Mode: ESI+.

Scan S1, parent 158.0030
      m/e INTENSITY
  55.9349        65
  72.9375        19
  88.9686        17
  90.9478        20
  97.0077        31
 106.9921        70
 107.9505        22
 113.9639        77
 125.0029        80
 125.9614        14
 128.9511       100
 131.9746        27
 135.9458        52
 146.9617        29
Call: Reads as inorganic or metal-containing ion. This scan alone may not settle the call. Confidence 0.78. Observed at 1.7 min.

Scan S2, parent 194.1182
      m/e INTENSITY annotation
  58.0656        23  C3H8N+
  89.0598         9
 113.9643         5
 119.9512         4
 126.9725         7
 131.9513         6
 135.0445        57 C8H7O2+
 141.9708         5
 144.9827         4
 149.0600        13 C9H9O2+
 149.9615         7
 170.9734        11
 172.9777         8
 194.1182       100 C11H16NO2+ precursor
Call: Best ion formula, uncertain: C11H16NO2+. Confidence 0.66. Observed at 1.7 min.
Ranked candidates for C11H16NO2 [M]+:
  (3-carboxyphenyl)methyl-trimethylazanium, C[N+](C)(C)Cc1cccc(C(=O)O)c1: 47%
  (4-carboxyphenyl)methyl-trimethylazanium, C[N+](C)(C)Cc1ccc(C(=O)O)cc1: 5%
  none of these: 48%

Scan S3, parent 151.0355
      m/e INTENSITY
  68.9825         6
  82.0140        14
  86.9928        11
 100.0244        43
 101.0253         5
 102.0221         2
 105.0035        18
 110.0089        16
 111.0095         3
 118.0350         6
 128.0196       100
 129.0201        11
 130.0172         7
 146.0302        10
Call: Likely magnesium adduct ion: MgC5H7N2O2+. Confidence 0.79. Observed at 1.7 min.

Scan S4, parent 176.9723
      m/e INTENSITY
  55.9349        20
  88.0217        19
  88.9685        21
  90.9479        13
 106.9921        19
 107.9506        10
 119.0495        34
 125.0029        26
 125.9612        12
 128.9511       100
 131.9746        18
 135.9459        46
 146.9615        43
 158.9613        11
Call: Reads as inorganic or metal-containing ion. Confidence 0.80. Observed at 1.8 min.

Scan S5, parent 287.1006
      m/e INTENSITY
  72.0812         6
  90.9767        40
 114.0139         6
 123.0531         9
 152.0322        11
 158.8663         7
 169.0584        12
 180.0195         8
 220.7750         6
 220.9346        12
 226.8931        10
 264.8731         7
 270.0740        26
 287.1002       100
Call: Likely Phenylacetylglutamine, NC(=O)CCC(NC(=O)Cc1ccccc1)C(=O)O (C13H16N2O4, [M+Na]+). Observed at 1.9 min.

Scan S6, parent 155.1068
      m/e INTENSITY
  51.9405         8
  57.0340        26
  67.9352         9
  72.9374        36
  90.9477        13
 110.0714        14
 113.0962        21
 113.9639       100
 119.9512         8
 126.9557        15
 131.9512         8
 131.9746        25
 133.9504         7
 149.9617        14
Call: Best ion formula, uncertain: C9H15O2+. Some main peaks are unassigned, so the spectrum may be mixed. Observed at 2.0 min.

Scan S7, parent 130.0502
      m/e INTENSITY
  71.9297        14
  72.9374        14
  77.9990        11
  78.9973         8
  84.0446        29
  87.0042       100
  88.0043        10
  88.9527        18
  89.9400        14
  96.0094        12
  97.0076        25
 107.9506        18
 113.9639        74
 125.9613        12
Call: Composition C5H8NO3+; not identified further. Possibly formed in the source. Some main peaks are unassigned, so the spectrum may be mixed. Observed at 2.0 min.

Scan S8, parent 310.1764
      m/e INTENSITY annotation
  84.0445        11 C4H6NO+
  91.0543         5   C7H7+
 129.0661        16 C5H9N2O2+
 130.0503       100 C5H8NO3+
 131.0538         4
 136.0761        10 C8H10NO+
 147.0768         9 C5H11N2O3+
 164.9206         4
 180.0113         3
 206.0272         4
 247.1078         4
 248.0921         9
 265.1186        20 C13H17N2O4+
 266.1206         4
Call: Ion C15H24N3O4+, likely [M+NH4]+ of C15H20N2O4; structure open. Likely class: Carboxylic acids and derivatives. Confidence 0.81. Observed at 2.0 min.
Ranked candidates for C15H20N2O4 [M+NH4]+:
  Phenyl-butyryl-glutamine, NC(=O)CCC(NC(=O)CCCc1ccccc1)C(=O)O: 14%
  none of these: 86%

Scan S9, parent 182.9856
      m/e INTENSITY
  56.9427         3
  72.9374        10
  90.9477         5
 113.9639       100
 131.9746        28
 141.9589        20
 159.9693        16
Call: Reads as inorganic or metal-containing ion. Confidence 0.80. Observed at 2.0 min.

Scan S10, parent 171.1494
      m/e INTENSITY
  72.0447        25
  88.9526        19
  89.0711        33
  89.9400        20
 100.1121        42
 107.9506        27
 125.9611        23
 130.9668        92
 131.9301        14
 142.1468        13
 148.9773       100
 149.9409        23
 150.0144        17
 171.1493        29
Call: Ion C9H19N2O+, likely [M+H]+ of C9H18N2O; structure open. Some main peaks are unassigned, so the spectrum may be mixed. Observed at 2.0 min.

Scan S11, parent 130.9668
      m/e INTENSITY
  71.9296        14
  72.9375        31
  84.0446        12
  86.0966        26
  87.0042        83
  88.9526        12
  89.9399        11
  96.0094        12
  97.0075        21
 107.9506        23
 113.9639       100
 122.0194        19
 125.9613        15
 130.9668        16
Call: Likely iron adduct ion: FeC2H5NO2+. Confidence 0.97. Observed at 2.0 min.

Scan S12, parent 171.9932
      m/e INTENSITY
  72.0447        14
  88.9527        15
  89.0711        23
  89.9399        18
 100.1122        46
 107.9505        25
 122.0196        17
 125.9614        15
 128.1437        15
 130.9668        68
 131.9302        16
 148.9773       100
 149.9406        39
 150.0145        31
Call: Reads as inorganic or metal-containing ion. Confidence 0.80. Observed at 2.0 min.

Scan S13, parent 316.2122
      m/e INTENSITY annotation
  62.0605         4 C2H8NO+
  62.9009         3
  81.0700         6   C6H9+
 102.0915       100 C5H12NO+
 103.0949         6
 115.0397         3
 123.1172        23  C9H15+
 124.1203         3
 137.0599         4 C8H9O2+
 160.0534         3
 175.2137         3
 186.8676         4
 312.8544         4
 316.2122        44 C16H30NO5+ precursor
Call: Ion C16H30NO5+, likely [M+H]+ of C16H29NO5; structure open. Confidence 0.89. Observed at 2.0 min.
Ranked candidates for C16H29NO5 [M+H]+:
  COC(=O)CCC(=O)OCCN1C(C)(C)CC(O)CC1(C)C: 11%
  CC1(C)CC(OC(=O)CCCC(=O)O)CC(C)(C)N1CCO (in silico): 3%
  COC(=O)CCC(=O)OC1CC(C)(C)N(CCO)C(C)(C)C1 (in silico): 3%
  none of these: 83%

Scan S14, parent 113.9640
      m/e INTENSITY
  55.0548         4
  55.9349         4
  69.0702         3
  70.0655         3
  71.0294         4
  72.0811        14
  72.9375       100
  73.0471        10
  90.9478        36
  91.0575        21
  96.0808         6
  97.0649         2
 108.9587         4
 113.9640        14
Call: Likely iron adduct ion: FeC2H4NO+. Confidence 0.97. Observed at 2.1 min.

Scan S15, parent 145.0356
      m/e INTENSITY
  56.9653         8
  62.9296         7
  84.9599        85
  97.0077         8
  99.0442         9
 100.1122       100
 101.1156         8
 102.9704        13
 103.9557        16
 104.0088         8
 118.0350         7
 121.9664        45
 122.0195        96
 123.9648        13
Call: By mass alone: 99.0442 C5H7O2+. Observed at 2.1 min.

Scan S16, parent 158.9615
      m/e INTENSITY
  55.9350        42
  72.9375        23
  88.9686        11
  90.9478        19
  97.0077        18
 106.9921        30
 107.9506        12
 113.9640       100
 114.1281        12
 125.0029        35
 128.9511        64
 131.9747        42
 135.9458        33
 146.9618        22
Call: Reads as inorganic or metal-containing ion. Confidence 0.80. Observed at 2.1 min.

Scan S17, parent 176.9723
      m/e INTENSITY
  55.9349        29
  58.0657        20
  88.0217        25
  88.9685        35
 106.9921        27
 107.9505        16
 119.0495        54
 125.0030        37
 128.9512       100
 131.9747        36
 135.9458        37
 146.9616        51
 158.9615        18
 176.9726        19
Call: Likely iron adduct ion: FeC3H7NO4+. Confidence 0.95. Observed at 2.2 min.

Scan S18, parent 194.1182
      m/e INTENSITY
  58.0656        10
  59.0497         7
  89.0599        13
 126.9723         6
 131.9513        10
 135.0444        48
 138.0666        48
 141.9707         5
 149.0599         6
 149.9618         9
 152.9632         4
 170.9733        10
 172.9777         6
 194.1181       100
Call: Composition C11H16NO2+; not identified further. This scan alone may not settle the call. Observed at 2.2 min.

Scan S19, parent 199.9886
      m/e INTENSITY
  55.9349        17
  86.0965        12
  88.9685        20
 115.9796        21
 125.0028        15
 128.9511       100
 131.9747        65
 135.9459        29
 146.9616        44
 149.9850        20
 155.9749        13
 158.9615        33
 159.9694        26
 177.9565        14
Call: Reads as inorganic or metal-containing ion. Confidence 0.80. Observed at 2.2 min.

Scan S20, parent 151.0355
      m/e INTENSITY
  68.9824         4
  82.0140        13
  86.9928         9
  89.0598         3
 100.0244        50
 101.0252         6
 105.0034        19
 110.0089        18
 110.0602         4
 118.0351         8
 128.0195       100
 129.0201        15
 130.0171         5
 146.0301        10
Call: Likely magnesium adduct ion: MgC5H7N2O2+. Confidence 0.79. Observed at 2.2 min.

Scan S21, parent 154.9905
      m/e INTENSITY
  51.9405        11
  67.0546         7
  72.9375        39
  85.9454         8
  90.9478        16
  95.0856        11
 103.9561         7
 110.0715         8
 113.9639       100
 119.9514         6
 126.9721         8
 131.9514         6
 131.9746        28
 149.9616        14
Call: Reads as inorganic or metal-containing ion. Confidence 0.80. Observed at 2.3 min.

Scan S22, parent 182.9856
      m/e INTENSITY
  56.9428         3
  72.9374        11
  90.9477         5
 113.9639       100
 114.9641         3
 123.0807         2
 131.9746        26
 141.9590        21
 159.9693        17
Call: Reads as inorganic or metal-containing ion. Confidence 0.80. Observed at 2.3 min.

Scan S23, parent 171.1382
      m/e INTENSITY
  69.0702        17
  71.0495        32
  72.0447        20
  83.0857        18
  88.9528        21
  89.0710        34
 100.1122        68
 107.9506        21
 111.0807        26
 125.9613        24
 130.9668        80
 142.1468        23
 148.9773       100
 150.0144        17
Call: Ion C10H19O2+, likely [M+H]+ of C10H18O2; structure open. Some main peaks are unassigned, so the spectrum may be mixed. Observed at 2.3 min.

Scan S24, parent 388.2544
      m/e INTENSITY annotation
  87.0442         3
  89.0598       100 C4H9O2+
  90.0632         4
 133.0863        62 C6H13O3+
 134.0896         4
 177.1125        14 C8H17O4+
 283.1754         2
 327.2014         2
 371.2278        16 C16H35O9+
 372.2316         3
Call: Likely Octaethylene glycol, OCCOCCOCCOCCOCCOCCOCCOCCO (C16H34O9, [M+NH4]+). Confidence 0.90. Observed at 2.4 min.
Ranked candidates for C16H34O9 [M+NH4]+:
  Octaethylene glycol, OCCOCCOCCOCCOCCOCCOCCOCCO: 90%
  none of these: 10%

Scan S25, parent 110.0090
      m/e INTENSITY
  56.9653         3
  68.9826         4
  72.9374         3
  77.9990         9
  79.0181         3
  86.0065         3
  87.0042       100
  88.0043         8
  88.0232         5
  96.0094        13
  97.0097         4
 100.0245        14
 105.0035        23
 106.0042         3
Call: Likely magnesium adduct ion: MgC3H4NO2+. Confidence 0.94. Observed at 2.4 min.

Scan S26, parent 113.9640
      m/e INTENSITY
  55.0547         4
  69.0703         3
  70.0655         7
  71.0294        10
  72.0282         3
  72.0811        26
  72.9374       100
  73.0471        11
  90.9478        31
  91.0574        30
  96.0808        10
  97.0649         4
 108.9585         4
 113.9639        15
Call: Likely iron adduct ion: FeC2H4NO+. Confidence 0.97. Observed at 2.4 min.

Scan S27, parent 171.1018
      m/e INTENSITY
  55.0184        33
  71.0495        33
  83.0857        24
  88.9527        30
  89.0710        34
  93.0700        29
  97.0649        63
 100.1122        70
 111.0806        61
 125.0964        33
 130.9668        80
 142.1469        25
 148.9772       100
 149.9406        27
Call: Ion C9H15O3+, likely [M+H]+ of C9H14O3; structure open. Some main peaks are unassigned, so the spectrum may be mixed. Observed at 2.4 min.

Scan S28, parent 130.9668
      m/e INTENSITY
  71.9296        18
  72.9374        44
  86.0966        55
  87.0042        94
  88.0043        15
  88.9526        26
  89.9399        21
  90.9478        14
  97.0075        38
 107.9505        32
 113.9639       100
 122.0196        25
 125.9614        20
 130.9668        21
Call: Likely iron adduct ion: FeC2H5NO2+. Confidence 0.97. Observed at 2.4 min.

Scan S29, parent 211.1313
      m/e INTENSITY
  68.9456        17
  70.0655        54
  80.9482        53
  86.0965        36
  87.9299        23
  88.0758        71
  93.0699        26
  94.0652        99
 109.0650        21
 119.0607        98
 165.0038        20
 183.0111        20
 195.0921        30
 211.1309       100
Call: By mass alone: 109.0650 C7H9O+, 93.0699 C7H9+, 88.0758 C4H10NO+, 86.0965 C5H12N+. Observed at 2.4 min.
